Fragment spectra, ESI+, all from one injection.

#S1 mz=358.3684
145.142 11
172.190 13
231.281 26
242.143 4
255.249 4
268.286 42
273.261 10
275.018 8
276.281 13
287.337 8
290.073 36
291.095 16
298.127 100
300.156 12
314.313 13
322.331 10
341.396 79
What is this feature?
Ion formula probably C22H48NO2+. tR 2014 s.

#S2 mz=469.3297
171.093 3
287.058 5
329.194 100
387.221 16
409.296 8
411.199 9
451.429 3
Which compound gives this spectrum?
Ion formula probably C28H46NaO4+. This scan alone may not settle the call. Some main peaks are unassigned, so the spectrum may be mixed. tR 2015 s.

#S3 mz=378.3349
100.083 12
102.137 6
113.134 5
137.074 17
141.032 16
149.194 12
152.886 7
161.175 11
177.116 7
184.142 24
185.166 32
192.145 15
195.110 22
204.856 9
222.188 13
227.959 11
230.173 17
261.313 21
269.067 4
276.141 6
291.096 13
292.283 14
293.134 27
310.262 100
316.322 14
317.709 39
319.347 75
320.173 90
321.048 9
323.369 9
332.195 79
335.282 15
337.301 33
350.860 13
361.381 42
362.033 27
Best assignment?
Ion formula C22H45NNaO2+; adduct and structure open. Another ion of the same compound would help confirm this. Some main peaks are unassigned, so the spectrum may be mixed. tR 2015 s.

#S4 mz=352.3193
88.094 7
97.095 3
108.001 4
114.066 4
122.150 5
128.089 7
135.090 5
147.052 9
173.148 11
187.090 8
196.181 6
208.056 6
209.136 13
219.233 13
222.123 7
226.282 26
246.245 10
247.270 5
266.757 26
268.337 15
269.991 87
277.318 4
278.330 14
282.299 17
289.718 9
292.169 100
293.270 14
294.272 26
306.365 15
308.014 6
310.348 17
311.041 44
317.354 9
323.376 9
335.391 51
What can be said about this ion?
Ion formula probably C20H43NNaO2+. Another ion of the same compound would help confirm this. Some main peaks are unassigned, so the spectrum may be mixed. tR 2016 s.

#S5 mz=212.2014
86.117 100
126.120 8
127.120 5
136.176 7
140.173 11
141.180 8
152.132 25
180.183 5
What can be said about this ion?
Ion formula probably C13H26NO+. This scan alone may not settle the call. Some main peaks are unassigned, so the spectrum may be mixed. tR 2020 s.

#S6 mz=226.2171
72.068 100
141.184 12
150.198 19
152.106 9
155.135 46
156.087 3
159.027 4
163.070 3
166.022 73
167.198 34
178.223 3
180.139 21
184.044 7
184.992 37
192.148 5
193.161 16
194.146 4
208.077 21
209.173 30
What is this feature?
Ion formula probably C14H28NO+. This scan alone may not settle the call. Some main peaks are unassigned, so the spectrum may be mixed. tR 2020 s.

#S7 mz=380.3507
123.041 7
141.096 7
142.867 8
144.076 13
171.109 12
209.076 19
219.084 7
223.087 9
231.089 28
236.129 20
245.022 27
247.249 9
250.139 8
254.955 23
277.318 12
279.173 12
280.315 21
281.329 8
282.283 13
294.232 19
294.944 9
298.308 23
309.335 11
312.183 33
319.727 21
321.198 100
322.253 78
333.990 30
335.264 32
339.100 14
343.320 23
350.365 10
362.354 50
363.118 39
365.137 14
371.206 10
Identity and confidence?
Ion formula probably C22H47NNaO2+. Another ion of the same compound would help confirm this. Some main peaks are unassigned, so the spectrum may be mixed. tR 2021 s.

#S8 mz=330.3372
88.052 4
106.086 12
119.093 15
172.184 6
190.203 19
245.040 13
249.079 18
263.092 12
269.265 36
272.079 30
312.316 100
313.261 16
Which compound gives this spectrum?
Ion formula probably C20H44NO2+. Some main peaks are unassigned, so the spectrum may be mixed. tR 2023 s.

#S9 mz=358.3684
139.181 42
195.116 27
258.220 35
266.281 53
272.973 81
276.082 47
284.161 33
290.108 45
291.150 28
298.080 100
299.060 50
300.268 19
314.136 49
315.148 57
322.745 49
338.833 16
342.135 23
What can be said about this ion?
Ion formula probably C22H48NO2+. tR 2023 s.

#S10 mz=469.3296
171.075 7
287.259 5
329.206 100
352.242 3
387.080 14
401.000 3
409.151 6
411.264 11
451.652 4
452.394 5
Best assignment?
Ion formula probably C28H46NaO4+. This scan alone may not settle the call. tR 2025 s.

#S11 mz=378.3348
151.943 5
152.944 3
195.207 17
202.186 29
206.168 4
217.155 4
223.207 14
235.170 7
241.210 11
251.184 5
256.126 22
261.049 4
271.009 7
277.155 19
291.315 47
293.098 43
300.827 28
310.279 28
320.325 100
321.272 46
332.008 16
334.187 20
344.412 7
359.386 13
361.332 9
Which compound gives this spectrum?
Ion formula C22H45NNaO2+; adduct and structure open. Another ion of the same compound would help confirm this. Some main peaks are unassigned, so the spectrum may be mixed. tR 2025 s.

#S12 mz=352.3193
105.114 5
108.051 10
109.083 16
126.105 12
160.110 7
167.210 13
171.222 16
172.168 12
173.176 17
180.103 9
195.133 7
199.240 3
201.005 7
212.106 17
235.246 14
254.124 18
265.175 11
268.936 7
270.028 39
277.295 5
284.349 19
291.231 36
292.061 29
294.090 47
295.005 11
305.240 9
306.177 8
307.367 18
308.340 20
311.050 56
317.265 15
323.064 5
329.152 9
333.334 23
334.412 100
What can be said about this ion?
Ion formula probably C20H43NNaO2+. Another ion of the same compound would help confirm this. Some main peaks are unassigned, so the spectrum may be mixed. tR 2026 s.

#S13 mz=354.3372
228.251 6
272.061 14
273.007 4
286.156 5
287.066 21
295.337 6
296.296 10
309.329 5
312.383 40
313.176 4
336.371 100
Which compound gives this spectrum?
Ion formula probably C22H44NO2+. Some main peaks are unassigned, so the spectrum may be mixed. tR 2026 s.

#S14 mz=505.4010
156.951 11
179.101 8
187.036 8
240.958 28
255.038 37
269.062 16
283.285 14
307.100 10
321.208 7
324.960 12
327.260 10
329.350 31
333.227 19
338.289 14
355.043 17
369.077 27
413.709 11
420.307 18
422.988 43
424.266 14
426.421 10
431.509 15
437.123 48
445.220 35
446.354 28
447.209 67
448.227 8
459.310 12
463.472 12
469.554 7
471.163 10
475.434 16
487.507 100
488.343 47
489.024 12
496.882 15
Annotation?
Ion formula probably C30H53N2O4+. This scan alone may not settle the call. Some main peaks are unassigned, so the spectrum may be mixed. tR 2028 s.

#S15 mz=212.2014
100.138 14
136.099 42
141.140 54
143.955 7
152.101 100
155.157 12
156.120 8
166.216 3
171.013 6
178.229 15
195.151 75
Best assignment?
Ion formula probably C13H26NO+. This scan alone may not settle the call. Some main peaks are unassigned, so the spectrum may be mixed. tR 2030 s.

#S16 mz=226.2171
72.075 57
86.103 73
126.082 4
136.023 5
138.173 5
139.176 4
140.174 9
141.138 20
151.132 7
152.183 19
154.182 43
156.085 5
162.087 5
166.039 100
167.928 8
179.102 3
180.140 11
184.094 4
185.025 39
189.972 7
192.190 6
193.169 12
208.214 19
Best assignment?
Ion formula probably C14H28NO+. This scan alone may not settle the call. Some main peaks are unassigned, so the spectrum may be mixed. tR 2030 s.

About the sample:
Sample origin: Homo sapiens
MS platform: LTQ Orbitrap Velos
Study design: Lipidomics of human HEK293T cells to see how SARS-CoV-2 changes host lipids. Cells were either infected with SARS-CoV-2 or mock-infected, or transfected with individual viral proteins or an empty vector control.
Time: 48 h
Treatment: viral protein orf10 plasmid
Strain: HEK293T
Material: cells
Title: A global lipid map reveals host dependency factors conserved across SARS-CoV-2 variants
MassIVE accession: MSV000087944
